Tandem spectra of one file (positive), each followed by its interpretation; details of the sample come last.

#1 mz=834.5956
strong (>30%): 184.0739 [C5H15NO4P+]
medium (5-30%): 125.0003 [C2H6O4P+] 146.9827 185.0756 652.6054 [C44H78NO2+] 830.5615 831.5076 832.5976
weak (<5%): 81.0722 121.1028 123.0405 123.1188 186.9562 242.8864 276.0345 303.0183 341.3010 377.0057 504.3526 509.2502 764.5370 796.5505 830.5073
Identity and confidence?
Ion C48H85NO8P+, likely [M+H]+ of C48H84NO8P; structure open. A better scan would help confirm this. tR 655 s.

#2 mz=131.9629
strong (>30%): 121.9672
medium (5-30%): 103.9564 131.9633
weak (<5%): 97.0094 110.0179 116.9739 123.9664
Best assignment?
Reads as inorganic or metal-containing ion. tR 678 s.

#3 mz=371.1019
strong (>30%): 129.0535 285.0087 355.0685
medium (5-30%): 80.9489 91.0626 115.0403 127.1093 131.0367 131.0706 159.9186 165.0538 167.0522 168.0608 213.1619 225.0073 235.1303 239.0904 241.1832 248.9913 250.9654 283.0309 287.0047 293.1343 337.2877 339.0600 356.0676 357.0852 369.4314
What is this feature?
Reads as siloxane background ion. A better scan would help confirm this. tR 657 s.

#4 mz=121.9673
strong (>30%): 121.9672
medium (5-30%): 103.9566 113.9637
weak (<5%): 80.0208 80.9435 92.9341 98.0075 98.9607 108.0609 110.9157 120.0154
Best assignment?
Reads as inorganic or metal-containing ion. A better scan would help confirm this. tR 653 s.

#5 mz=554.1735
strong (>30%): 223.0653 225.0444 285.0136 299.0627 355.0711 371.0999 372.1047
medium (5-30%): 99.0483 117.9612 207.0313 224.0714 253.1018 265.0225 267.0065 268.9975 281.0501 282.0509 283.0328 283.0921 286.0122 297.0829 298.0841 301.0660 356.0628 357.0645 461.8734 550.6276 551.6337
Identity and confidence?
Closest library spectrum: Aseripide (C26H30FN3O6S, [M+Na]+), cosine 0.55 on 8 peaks; too weak to name it. No confident formula. tR 656 s.

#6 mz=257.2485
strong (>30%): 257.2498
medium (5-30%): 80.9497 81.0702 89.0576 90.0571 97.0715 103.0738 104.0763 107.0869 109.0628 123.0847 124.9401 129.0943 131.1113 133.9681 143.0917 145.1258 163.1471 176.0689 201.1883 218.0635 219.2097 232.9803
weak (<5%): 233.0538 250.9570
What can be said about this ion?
Ion formula C16H33O2+; adduct and structure open. A better scan would help confirm this. tR 650 s.

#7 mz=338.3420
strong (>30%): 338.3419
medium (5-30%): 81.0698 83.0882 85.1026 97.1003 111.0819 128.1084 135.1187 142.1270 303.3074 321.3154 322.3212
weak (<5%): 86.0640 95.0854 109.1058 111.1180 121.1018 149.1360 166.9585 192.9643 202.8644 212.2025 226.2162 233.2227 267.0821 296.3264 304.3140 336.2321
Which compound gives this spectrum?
Ion C22H44NO+, likely [M+H]+ of C22H43NO; structure open. tR 652 s.

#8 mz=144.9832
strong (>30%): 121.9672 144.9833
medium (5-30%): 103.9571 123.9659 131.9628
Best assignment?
Ion formula probably C5H2N2NaS+. This spectrum alone may not be enough to confirm it. Much of the strong signal is not assigned to this ion. tR 646 s.

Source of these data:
Instrument: maXis 4G
Study design: Plasma from portal vein and peripheral blood of germ-free and specific-pathogen-free mice was profiled to see how the gut microbiota shapes circulating metabolites such as bile acids. Each sample was run undiluted and at 10x dilution.
Run type: blank
Data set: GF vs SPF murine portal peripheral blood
